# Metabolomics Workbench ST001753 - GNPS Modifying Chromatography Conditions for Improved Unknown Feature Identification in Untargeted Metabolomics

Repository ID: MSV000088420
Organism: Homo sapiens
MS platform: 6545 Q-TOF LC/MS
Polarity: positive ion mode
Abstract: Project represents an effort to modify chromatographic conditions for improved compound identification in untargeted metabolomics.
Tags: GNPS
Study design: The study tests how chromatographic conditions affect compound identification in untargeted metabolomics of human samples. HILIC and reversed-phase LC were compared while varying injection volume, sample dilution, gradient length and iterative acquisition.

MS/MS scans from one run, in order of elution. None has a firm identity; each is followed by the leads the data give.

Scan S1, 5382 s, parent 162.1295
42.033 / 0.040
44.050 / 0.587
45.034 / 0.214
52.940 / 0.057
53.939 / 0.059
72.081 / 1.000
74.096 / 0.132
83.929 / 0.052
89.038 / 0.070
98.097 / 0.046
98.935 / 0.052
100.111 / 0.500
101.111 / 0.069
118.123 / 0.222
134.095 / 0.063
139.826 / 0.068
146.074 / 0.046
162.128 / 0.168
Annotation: Low-mass fragments fit 100.111 C6H14N+, 74.096 C4H12N+, 72.081 C4H10N+, 44.050 C2H6N+. No formula scored well. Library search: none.

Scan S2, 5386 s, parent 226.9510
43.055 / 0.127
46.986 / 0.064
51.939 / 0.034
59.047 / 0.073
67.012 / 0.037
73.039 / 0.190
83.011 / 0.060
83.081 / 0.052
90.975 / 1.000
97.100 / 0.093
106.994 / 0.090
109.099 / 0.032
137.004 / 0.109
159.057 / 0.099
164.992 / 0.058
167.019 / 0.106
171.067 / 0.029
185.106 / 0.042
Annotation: No formula scored well. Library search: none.

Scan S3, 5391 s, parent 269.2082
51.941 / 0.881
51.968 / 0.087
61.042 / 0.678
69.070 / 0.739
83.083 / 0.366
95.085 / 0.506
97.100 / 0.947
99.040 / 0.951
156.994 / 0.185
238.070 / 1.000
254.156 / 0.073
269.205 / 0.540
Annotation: Low-mass fragments fit 69.070 C5H9+. No formula scored well. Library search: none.

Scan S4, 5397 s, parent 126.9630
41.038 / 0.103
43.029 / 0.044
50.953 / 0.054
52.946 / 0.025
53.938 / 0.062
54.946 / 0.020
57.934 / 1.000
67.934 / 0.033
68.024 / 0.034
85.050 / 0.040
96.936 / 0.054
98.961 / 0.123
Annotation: Reads as inorganic or metal-containing ion. Confidence 0.80.

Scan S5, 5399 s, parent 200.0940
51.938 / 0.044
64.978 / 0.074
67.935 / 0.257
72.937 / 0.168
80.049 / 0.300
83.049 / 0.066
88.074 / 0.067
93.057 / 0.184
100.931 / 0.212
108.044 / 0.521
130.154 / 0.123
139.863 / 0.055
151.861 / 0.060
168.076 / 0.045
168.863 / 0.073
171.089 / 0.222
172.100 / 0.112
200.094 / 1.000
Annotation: Neutral losses: CO to 172.100. Low-mass fragments fit 80.049 C5H6N+. No formula scored well. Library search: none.

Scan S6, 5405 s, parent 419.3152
43.054 / 0.052 C3H7+
57.070 / 0.756 C4H9+
67.054 / 0.084 C5H7+
71.086 / 1.000 C5H11+
72.087 / 0.064
85.102 / 0.377
119.954 / 0.060
128.070 / 0.050
149.023 / 0.638 C8H5O3+
150.024 / 0.065
155.959 / 0.056
215.914 / 0.069
239.073 / 0.083
284.806 / 0.082
314.254 / 0.053
317.114 / 0.063
355.072 / 0.062
368.808 / 0.073
Annotation: Ion formula probably C26H43O4+. The call may need more than this one scan. Confidence 0.73.

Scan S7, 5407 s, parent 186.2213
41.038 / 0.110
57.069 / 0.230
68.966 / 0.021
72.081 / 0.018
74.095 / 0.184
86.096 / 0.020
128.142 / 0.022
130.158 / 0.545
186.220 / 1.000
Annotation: Neutral losses: C4H8 to 130.158. Ranked ion formulas (unconfirmed): C12H28N+ (74% of fragment height). The first would be C12H27N as [M+H]+. Assuming C12H28N+: assigned ions: 130.158 C8H20N+, 74.095 C4H12N+, 57.069 C4H9+, 41.038 C3H5+. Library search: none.

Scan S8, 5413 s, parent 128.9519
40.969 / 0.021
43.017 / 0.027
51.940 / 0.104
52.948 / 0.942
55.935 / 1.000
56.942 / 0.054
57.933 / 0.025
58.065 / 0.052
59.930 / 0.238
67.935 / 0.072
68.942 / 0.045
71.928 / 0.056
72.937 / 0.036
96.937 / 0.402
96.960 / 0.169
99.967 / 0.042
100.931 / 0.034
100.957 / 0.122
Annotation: Reads as inorganic or metal-containing ion. Confidence 0.80.

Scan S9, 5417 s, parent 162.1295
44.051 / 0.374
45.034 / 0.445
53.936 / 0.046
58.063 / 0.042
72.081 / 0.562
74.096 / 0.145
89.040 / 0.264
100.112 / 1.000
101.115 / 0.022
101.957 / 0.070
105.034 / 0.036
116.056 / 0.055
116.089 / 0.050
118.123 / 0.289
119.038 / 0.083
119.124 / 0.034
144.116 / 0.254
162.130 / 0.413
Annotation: Low-mass fragments fit 100.112 C6H14N+, 74.096 C4H12N+, 72.081 C4H10N+. No formula scored well. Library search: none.

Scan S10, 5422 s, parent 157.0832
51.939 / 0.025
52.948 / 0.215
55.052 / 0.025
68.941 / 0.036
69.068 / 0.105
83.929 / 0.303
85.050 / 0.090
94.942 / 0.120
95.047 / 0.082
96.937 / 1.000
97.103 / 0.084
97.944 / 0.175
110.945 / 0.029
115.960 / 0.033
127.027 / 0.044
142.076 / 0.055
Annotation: Reads as inorganic or metal-containing ion. Confidence 0.80.

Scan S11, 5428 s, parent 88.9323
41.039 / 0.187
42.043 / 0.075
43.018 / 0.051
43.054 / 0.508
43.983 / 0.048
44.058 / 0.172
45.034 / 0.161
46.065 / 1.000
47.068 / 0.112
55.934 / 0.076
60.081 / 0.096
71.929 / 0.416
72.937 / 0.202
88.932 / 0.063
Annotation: Probably not a sample metabolite as such: iron adduct ion, FeHO2+. Confidence 0.97.

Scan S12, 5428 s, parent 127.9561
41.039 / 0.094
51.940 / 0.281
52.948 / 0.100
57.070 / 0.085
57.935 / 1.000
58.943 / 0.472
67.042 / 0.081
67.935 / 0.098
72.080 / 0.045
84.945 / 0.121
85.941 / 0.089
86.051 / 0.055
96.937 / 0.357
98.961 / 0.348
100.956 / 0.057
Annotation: Reads as inorganic or metal-containing ion. Confidence 0.80.

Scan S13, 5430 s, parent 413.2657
88.076 / 0.091
100.111 / 0.041
157.084 / 0.128 C6H14NaO3+
158.959 / 0.045
189.015 / 0.196 C8H6NaO4+
207.901 / 0.044
208.910 / 0.051
257.115 / 0.037 C14H18NaO3+ (C10H20O lost)
267.110 / 0.059
275.033 / 0.104
278.810 / 0.076
279.825 / 0.053
297.076 / 0.080
301.140 / 0.511 C16H22NaO4+ (C8H16 lost)
302.133 / 0.125
307.814 / 0.121
337.819 / 0.108
413.263 / 1.000 C24H38NaO4+ (precursor)
Annotation: Tentatively Diisooctyl phthalate, CC(C)CCCCCOC(=O)c1ccccc1C(=O)OCCCCCC(C)C or a related isomer (C24H38O4, [M+Na]+). Likely class: Benzene and substituted derivatives. Confidence 0.58.
Chance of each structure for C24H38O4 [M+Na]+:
0.30 Dioctyl Phthalate, CCCCCCCCOC(=O)c1ccccc1C(=O)OCCCCCCCC
0.11 Diisooctyl phthalate, CC(C)CCCCCOC(=O)c1ccccc1C(=O)OCCCCCC(C)C
0.59 something else

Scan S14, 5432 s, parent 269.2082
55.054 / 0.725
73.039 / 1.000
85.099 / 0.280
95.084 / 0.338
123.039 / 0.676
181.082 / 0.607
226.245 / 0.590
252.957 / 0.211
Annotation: Low-mass fragments fit 55.054 C4H7+. No formula scored well. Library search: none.

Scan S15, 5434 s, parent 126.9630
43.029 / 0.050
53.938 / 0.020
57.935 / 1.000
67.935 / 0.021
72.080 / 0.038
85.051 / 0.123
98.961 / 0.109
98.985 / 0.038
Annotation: Reads as inorganic or metal-containing ion. Confidence 0.80.

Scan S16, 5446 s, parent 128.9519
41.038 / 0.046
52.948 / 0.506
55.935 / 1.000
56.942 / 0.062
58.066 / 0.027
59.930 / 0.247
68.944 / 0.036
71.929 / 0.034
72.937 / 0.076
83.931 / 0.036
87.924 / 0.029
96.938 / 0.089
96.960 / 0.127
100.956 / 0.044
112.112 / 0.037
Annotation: Reads as inorganic or metal-containing ion. Confidence 0.80.

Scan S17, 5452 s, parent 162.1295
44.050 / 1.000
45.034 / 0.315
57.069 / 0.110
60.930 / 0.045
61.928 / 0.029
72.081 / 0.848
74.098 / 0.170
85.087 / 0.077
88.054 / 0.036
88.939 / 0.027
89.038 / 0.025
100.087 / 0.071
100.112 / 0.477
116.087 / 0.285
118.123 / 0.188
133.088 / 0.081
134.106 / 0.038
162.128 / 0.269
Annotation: Neutral losses: C2H6O to 116.087. Low-mass fragments fit 100.112 C6H14N+, 57.069 C4H9+. No formula scored well. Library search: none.

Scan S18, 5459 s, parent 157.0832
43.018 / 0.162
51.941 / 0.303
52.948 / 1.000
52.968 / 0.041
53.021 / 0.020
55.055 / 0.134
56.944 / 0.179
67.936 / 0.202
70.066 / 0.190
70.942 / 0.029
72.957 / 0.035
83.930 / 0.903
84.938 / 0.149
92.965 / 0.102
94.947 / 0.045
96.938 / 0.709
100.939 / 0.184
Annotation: Reads as inorganic or metal-containing ion. Confidence 0.80.

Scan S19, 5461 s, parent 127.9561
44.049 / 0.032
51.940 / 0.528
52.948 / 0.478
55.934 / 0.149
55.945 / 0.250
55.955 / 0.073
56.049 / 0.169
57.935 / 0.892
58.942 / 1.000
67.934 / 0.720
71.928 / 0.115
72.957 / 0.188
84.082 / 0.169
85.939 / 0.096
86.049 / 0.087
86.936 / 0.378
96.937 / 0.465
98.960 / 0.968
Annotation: Reads as inorganic or metal-containing ion. Confidence 0.80.

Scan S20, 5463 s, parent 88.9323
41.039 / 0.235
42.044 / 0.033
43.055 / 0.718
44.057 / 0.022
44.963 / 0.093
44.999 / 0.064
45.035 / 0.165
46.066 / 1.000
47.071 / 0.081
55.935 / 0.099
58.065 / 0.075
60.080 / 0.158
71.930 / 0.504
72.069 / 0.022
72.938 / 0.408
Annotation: Probably not a sample metabolite as such: iron adduct ion, FeHO2+. Confidence 0.97.

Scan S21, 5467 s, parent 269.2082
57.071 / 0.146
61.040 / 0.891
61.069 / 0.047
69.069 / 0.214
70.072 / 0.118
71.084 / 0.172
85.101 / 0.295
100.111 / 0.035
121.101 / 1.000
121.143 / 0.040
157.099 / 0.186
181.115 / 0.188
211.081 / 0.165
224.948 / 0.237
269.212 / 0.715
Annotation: Low-mass fragments fit 85.101 C6H13+, 71.084 C5H11+, 69.069 C5H9+. No formula scored well. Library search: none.

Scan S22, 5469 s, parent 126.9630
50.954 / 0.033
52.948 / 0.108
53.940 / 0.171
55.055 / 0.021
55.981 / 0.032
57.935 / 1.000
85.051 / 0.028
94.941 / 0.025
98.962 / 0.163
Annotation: Reads as inorganic or metal-containing ion. Confidence 0.80.

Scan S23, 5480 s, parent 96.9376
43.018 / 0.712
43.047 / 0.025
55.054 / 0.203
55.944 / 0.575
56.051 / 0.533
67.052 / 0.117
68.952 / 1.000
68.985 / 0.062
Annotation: No formula scored well. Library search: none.

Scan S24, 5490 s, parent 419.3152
43.054 / 0.099 C3H7+
57.071 / 0.571 C4H9+
65.040 / 0.065
71.086 / 0.946 C5H11+
85.101 / 1.000 C6H13+
86.104 / 0.031
90.976 / 0.073
149.022 / 0.560
150.027 / 0.036
187.145 / 0.039
191.825 / 0.034
217.964 / 0.041
283.006 / 0.055
311.845 / 0.031
317.044 / 0.080
323.801 / 0.030
355.062 / 0.033
368.805 / 0.050
Annotation: Ion formula probably C26H43O4+. The call may need more than this one scan. Confidence 0.70.

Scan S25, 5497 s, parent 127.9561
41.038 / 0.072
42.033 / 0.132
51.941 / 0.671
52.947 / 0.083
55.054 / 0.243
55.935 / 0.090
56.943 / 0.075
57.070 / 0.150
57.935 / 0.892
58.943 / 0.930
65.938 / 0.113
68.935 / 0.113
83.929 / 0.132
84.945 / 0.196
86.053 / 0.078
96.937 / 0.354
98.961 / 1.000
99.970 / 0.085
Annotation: Reads as inorganic or metal-containing ion. Confidence 0.80.
